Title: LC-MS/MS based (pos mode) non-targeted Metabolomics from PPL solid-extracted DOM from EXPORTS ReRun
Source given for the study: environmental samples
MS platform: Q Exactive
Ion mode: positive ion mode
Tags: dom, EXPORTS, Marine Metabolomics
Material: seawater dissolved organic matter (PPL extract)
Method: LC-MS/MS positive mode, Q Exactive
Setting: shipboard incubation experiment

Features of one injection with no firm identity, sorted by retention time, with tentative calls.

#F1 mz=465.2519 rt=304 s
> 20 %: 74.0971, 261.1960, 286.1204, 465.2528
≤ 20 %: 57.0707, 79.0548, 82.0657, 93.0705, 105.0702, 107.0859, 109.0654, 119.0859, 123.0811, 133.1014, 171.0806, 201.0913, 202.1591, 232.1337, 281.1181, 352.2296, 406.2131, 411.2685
By mass alone: 171.0806 C12H11O+, 133.1014 C10H13+, 123.0811 C8H11O+, 119.0859 C9H11+, 109.0654 C7H9O+, 107.0859 C8H11+, 105.0702 C8H9+, 93.0705 C7H9+, 82.0657 C5H8N+, 79.0548 C6H7+, 74.0971 C4H12N+. Formula: undetermined. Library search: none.

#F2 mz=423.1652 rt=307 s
> 20 %: 74.0971
≤ 20 %: 69.0344 [C4H5O+], 75.1003, 83.0498 [C5H7O+], 97.0655 [C6H9O+], 109.0655 [C7H9O+], 121.0647 [C8H9O+], 161.0968 [C11H13O+], 171.1161, 173.0963 [C12H13O+], 215.1073 [C14H15O2+], 229.1222 [C15H17O2+], 239.1057, 243.1377 [C16H19O2+], 267.1387 [C18H19O2+], 271.1324, 285.1130 [C17H17O4+], 285.1487 [C18H21O3+], 299.1287 [C18H19O4+], 377.1595 [C20H25O7+], 387.1420, 423.1634 [C21H27O9+ (precursor)]
Best ion formula, uncertain: C21H27O9+. Estimated probability 0.83.

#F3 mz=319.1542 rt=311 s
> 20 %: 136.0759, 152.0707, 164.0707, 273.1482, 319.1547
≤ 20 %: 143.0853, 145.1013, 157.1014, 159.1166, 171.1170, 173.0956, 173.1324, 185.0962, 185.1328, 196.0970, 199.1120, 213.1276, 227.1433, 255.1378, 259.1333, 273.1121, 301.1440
Ion C18H23O5+, likely [M+H]+ of C18H22O5; structure open.

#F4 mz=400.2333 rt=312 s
> 20 %: 74.0971 [C4H12N+]
≤ 20 %: 57.0706 [C4H9+], 81.0703, 97.0652, 133.0858, 139.0754, 217.9649, 259.1332, 259.2415, 268.9786, 285.0080, 301.1434, 303.3308, 305.1375, 319.1552, 337.1655, 347.1490, 365.1615
Best ion formula, uncertain: C20H34NO7+. This ion alone may not settle the call. Estimated probability 0.83.

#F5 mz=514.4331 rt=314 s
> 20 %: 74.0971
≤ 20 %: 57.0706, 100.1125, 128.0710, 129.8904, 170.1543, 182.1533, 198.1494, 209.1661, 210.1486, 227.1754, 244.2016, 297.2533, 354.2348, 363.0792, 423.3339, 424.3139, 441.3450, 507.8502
By mass alone: 170.1543 C10H20NO+, 74.0971 C4H12N+. Formula: undetermined. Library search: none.

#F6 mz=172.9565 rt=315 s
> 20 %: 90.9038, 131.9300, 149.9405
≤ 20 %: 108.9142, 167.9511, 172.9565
Reads as inorganic or metal-containing ion. Estimated probability 0.80.

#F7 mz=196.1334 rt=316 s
> 20 %: 178.1228 [C11H16NO+], 196.1334 [C11H18NO2+ (precursor)]
≤ 20 %: 51.9406, 83.9302, 85.9459, 103.9560, 105.0702 [C8H9+], 107.0858 [C8H11+], 113.9642, 119.9511, 122.0965, 125.9641, 126.9726, 131.9513, 133.0651, 140.9511, 149.9618, 150.0914 [C9H12NO+], 150.1280 [C10H16N+], 152.1063, 167.9723, 172.9773
Composition C11H18NO2+; not identified further. A better scan would help confirm this. Estimated probability 0.98.

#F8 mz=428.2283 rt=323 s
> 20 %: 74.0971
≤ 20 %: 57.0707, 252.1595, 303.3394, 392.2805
By mass alone: 74.0971 C4H12N+. Ranked ion formulas (unconfirmed): C21H34NO8+ 0.71. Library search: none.

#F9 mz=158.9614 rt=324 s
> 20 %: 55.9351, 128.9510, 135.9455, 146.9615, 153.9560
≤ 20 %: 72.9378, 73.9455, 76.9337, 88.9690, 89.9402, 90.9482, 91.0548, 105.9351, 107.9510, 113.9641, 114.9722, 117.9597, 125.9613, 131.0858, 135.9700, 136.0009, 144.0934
Reads as inorganic or metal-containing ion. Estimated probability 0.80.

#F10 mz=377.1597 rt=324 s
> 20 %: 74.0970, 157.1012 [C12H13+], 218.1227, 271.1338 [C17H19O3+], 313.1436 [C19H21O4+], 331.1548 [C19H23O5+], 359.1443, 377.1596 [C20H25O7+ (precursor)]
≤ 20 %: 83.0496 [C5H7O+], 145.1008 [C11H13+], 173.0957 [C12H13O+], 183.1163, 187.1111, 197.0960 [C14H13O+], 197.1320, 199.1120 [C14H15O+], 225.1264, 229.1219, 239.1416, 253.1216, 285.1481, 299.1268
Ion C20H25O7+, likely [M+H]+ of C20H24O7; structure open. Estimated probability 0.80.
Structure candidates for C20H24O7 [M+H]+, most likely first: Shinjudilactone, CC1=CC(=O)C(O)C2(C)C1CC1OC(=O)CC3C(C)C4(O)C(=O)OCC13C42 (0.33); CC1CC2OC(=O)C3(O)CCCC(C14CC(c1ccoc1)OC4=O)C23CO (0.09); none of these (0.58)

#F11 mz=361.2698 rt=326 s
> 20 %: 74.0971 [C4H12N+], 114.0916 [C6H12NO+], 224.1283, 256.1544
≤ 20 %: 57.0706 [C4H9+], 69.0705 [C5H9+], 96.0813 [C6H10N+], 97.0654, 111.0443 [C6H7O2+], 129.0911 [C7H13O2+], 146.1180 [C7H16NO2+], 171.1167, 206.1173, 213.1277, 227.1065, 228.1600 [C12H22NO3+], 241.1230, 269.1535, 288.1807 [C14H26NO5+], 297.1489, 315.1600, 343.1550
Best ion formula, uncertain: C18H37N2O5+. This ion alone may not settle the call. Estimated probability 0.68.

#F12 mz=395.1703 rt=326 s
> 20 %: 74.0970, 331.1518, 377.1617 [C20H25O7+]
≤ 20 %: 57.0706 [C4H9+], 75.1002, 81.0704 [C6H9+], 109.0645 [C7H9O+], 119.0857 [C9H11+], 123.0806 [C8H11O+], 137.0602 [C8H9O2+], 169.1008 [C13H13+], 173.0960 [C12H13O+], 201.0909 [C13H13O2+], 227.1055, 229.1214, 243.1367, 257.1170, 271.1312, 285.1473, 303.1586, 313.1430, 395.1735 [C20H27O8+ (precursor)]
Ion C20H27O8+, likely [M+H]+ of C20H26O8; structure open. Estimated probability 0.89.
Structure candidates for C20H26O8 [M+H]+, most likely first: Glaucarubolone, CC1=CC(=O)C(O)C2(C)C1CC1OC(=O)C(O)C3C(C)C(O)C4(O)OCC13C42 (0.10); CC1COC2CC34C5CC(C(C)(C)C)C36C(OC(=O)C6O)OC4(C(=O)O5)C12O (0.04); Samaderine E, CC1=CC(=O)C(O)C2(C)C1CC1OC(=O)CC3(O)C4(C)OCC13C2C(O)C4O (0.03); none of these (0.83)

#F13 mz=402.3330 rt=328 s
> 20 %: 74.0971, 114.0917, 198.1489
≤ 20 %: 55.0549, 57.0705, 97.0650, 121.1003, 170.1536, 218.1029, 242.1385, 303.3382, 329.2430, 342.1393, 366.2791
By mass alone: 114.0917 C6H12NO+, 74.0971 C4H12N+, 57.0705 C4H9+. Ranked ion formulas (unconfirmed): C21H44N3O4+ 0.16. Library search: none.

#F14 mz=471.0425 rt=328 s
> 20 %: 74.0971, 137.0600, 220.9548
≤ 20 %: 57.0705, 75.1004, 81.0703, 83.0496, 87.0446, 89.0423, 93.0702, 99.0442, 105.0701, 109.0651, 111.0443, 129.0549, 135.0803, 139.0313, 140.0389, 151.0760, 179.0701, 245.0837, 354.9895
By mass alone: 151.0760 C9H11O2+, 137.0600 C8H9O2+, 129.0549 C6H9O3+, 111.0443 C6H7O2+, 109.0651 C7H9O+, 105.0701 C8H9+, 99.0442 C5H7O2+, 93.0702 C7H9+, 87.0446 C4H7O2+, 83.0496 C5H7O+, 81.0703 C6H9+, 74.0971 C4H12N+. Formula: undetermined. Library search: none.

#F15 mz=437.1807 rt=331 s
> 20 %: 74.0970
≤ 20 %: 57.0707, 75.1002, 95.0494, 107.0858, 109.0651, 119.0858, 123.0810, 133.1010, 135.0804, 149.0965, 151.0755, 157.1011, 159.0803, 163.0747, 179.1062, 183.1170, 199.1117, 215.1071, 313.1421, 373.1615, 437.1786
Composition C22H29O9+; not identified further. A better scan would help confirm this. Much of the strong signal is not assigned to this ion.

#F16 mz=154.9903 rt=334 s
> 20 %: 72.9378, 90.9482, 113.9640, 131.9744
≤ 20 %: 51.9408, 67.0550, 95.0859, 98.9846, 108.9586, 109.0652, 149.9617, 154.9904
Reads as inorganic or metal-containing ion. Estimated probability 0.80.

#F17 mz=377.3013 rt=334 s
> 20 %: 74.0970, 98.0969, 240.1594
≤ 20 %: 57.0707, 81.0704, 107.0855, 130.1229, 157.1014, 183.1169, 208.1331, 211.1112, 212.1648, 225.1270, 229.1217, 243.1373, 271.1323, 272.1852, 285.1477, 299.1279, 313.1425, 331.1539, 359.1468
By mass alone: 157.1014 C12H13+, 130.1229 C7H16NO+, 107.0855 C8H11+, 98.0969 C6H12N+, 81.0704 C6H9+, 74.0970 C4H12N+. Formula: undetermined. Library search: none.

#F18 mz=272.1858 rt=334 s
> 20 %: 98.0969 [C6H12N+]
≤ 20 %: 81.0704 [C6H9+], 83.0496, 100.0761, 111.0444 [C6H7O2+], 115.0756 [C6H11O2+], 129.0548, 130.1229 [C7H16NO+], 143.0701, 180.1383, 208.1335 [C12H18NO2+], 212.1649 [C12H22NO2+], 222.1488, 240.1597 [C13H22NO3+]
Ion C14H26NO4+, likely [M+H]+ of C14H25NO4; structure open. Likely class: Fatty Acyls. Estimated probability 0.86.

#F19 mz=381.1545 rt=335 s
> 20 %: 59.0499 [C3H7O+], 74.0971, 217.7462
≤ 20 %: 95.0859 [C7H11+], 121.1013 [C9H13+], 131.0705 [C6H11O3+], 157.1011 [C12H13+], 161.0958 [C11H13O+], 175.0752 [C11H11O2+], 183.1164 [C14H15+], 203.1064 [C13H15O2+], 215.1063, 217.1219, 229.1216, 243.1378 [C16H19O2+], 257.1169, 271.1331 [C17H19O3+], 271.1695, 299.1270, 303.1225, 317.1378, 381.1571 [C19H25O8+ (precursor)]
Ion C19H25O8+, likely [M+H]+ of C19H24O8; structure open. Estimated probability 0.87.

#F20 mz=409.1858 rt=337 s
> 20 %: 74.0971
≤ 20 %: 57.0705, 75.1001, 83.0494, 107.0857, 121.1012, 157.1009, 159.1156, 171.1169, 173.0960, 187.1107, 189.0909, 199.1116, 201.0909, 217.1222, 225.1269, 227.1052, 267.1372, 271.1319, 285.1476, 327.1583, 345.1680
Best ion formula, uncertain: C21H29O8+.

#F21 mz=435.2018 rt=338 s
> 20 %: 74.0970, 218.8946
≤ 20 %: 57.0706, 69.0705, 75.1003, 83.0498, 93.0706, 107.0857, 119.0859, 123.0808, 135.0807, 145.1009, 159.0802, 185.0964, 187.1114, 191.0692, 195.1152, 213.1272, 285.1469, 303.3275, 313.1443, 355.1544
Best ion formula, uncertain: C23H31O8+. Much of the strong signal is not assigned to this ion.

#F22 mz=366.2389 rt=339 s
> 20 %: 74.0971 [C4H12N+]
≤ 20 %: 57.0707 [C4H9+], 105.0339 [C7H5O+], 191.0703 [C11H11O3+], 219.0672, 276.1233
Best ion formula, uncertain: C19H32N3O4+. This ion alone may not settle the call. Estimated probability 0.74.
